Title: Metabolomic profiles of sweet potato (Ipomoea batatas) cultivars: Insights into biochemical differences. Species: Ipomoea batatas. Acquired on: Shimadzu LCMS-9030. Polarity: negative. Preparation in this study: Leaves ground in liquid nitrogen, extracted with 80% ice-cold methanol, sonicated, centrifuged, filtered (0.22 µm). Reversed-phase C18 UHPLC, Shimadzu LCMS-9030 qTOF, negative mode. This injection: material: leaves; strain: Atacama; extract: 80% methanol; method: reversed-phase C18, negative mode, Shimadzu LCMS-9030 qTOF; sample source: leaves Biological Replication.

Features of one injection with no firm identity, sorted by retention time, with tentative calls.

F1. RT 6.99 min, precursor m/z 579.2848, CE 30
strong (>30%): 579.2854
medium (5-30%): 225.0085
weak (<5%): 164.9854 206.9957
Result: Best ion formula, uncertain: C27H47O11S-.

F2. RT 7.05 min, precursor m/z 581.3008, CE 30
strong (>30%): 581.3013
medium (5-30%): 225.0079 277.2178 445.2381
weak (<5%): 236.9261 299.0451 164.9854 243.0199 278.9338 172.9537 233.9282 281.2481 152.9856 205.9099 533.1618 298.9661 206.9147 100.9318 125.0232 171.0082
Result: Main product ions: 281.2481 C18H33O2-, 277.2178 C18H29O2-, 225.0079 C6H9O7S-, 164.9854 C4H5O5S-, 152.9856 C3H5O5S-. Tentatively the lipid SQMG 18:1 (C27H50O11S, [M-H]-). Confidence 0.56.

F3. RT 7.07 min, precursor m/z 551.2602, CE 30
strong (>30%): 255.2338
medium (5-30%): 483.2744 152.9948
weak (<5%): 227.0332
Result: The ion is C23H45NaO11P-. Another ion of the same compound would help confirm this.
